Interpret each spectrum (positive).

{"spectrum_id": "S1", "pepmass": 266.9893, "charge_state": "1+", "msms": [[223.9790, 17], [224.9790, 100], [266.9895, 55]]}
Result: Likely inorganic or metal-containing ion. Estimated probability 0.80. Eluted at 90.0 min.

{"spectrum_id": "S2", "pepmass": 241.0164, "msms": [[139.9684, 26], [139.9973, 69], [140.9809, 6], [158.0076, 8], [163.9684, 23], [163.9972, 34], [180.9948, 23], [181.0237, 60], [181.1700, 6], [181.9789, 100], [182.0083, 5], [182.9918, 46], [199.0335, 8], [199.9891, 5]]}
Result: Probably not a sample metabolite as such: calcium adduct ion, CaC4H13N2O5S+. Estimated probability 0.69. Eluted at 89.6 min.

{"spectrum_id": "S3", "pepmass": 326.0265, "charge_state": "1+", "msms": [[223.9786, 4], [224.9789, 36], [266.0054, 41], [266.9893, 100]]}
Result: Neutral losses: C2H4O2 to 266.0054. Tentative formulas, best first: C14H7F3NO5+ (88% of fragment height); C12H12N3O4S2+ (93% of fragment height). Eluted at 88.9 min.

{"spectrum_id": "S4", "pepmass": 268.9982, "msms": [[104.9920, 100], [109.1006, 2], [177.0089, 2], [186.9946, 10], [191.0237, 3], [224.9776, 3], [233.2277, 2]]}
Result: Probably not a sample metabolite as such: salt cluster ion, C6H9O6Na4+. Estimated probability 0.97. Eluted at 89.8 min.

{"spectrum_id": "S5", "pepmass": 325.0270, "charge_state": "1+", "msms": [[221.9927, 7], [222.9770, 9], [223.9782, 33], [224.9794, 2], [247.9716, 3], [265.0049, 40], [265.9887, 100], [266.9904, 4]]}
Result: Likely metal adduct ion. Estimated probability 0.52. Eluted at 88.9 min.

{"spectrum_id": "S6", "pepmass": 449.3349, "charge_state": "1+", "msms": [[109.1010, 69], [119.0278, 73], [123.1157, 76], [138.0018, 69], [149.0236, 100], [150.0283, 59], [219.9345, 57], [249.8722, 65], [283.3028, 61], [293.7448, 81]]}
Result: Ion formula probably C26H45N2O4+. A better scan would help confirm this. Eluted at 89.1 min.

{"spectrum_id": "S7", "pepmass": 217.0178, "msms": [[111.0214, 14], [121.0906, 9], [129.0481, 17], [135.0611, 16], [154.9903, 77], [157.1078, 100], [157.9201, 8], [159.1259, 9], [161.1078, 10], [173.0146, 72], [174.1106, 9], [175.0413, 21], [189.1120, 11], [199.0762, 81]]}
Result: Not annotated. Eluted at 89.9 min.

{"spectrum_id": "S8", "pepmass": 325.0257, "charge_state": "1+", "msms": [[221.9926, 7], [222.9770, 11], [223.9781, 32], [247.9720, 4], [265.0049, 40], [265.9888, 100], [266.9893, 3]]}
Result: Likely metal adduct ion. Estimated probability 0.52. Eluted at 90.0 min.

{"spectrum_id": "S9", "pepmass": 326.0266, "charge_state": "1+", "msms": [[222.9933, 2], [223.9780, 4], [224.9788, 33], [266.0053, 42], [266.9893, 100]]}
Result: Neutral losses: C2H4O2 to 266.0053. Tentative formulas, best first: C14H7F3NO5+ (90% of fragment height). Eluted at 89.9 min.

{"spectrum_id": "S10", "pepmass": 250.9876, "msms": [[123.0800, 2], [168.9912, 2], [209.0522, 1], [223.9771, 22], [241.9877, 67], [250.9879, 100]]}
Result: Likely inorganic or metal-containing ion. Estimated probability 0.80. Eluted at 89.6 min.

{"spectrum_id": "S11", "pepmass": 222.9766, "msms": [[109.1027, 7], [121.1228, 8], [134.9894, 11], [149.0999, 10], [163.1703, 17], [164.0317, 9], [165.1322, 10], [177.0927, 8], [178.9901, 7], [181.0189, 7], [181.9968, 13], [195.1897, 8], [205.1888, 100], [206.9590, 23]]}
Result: Likely inorganic or metal-containing ion. A better scan would help confirm this. Estimated probability 0.78. Eluted at 88.8 min.

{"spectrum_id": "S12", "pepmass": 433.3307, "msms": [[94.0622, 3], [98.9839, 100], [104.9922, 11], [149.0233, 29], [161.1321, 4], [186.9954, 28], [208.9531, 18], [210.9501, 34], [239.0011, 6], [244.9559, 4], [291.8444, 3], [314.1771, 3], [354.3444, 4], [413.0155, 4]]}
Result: Ion formula probably C27H45O4+. A better scan would help confirm this. Some main peaks are unassigned, so the spectrum may be mixed. Eluted at 89.4 min.

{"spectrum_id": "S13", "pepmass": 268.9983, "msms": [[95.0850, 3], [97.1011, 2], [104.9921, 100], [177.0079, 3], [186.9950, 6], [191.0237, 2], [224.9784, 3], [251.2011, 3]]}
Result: Probably not a sample metabolite as such: salt cluster ion, C6H9O6Na4+. Estimated probability 0.97. Eluted at 88.8 min.

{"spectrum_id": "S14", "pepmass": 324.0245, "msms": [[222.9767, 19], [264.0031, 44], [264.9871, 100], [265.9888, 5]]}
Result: Neutral losses: C2H4O2 to 264.0031. Tentative formulas, best first: C8H16KNO8P+ (80% of fragment height). Eluted at 90.0 min.

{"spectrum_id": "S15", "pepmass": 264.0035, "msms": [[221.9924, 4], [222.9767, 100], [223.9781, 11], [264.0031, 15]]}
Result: Likely inorganic or metal-containing ion. Estimated probability 0.80. Eluted at 89.9 min.

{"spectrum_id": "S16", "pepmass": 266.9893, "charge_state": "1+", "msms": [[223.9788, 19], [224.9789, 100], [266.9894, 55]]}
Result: Likely inorganic or metal-containing ion. Estimated probability 0.80. Eluted at 89.0 min.

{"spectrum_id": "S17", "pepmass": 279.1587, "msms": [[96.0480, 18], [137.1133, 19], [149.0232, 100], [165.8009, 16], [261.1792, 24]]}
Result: C16H23O4+; most likely C16H22O4 as [M+H]+. No structure assigned. Likely class: Benzene and substituted derivatives. Estimated probability 0.77. Eluted at 89.3 min.
Annotated peaks: 149.0232 C8H5O3+
Candidates for C16H22O4 [M+H]+, with the chance of each: Octyl hydrogen phthalate, CCCCCCCCOC(=O)c1ccccc1C(=O)O: 0.26; MEHP, CCCCC(CC)COC(=O)c1ccccc1C(=O)O: 0.04; Diisobutyl phthalate, CC(C)COC(=O)c1ccccc1C(=O)OCC(C)C: 0.04; Dibutyl phthalate, CCCCOC(=O)c1ccccc1C(=O)OCCCC: 0.04; something else: 0.62

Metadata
Species: Homo sapiens
Acquired on: LTQ Orbitrap Velos
This injection: method: lipidomics, positive mode; time: 7 hours; treatment: MERS-CoV expressing RFP infection; material: Calu-3 2B4 cells
Project: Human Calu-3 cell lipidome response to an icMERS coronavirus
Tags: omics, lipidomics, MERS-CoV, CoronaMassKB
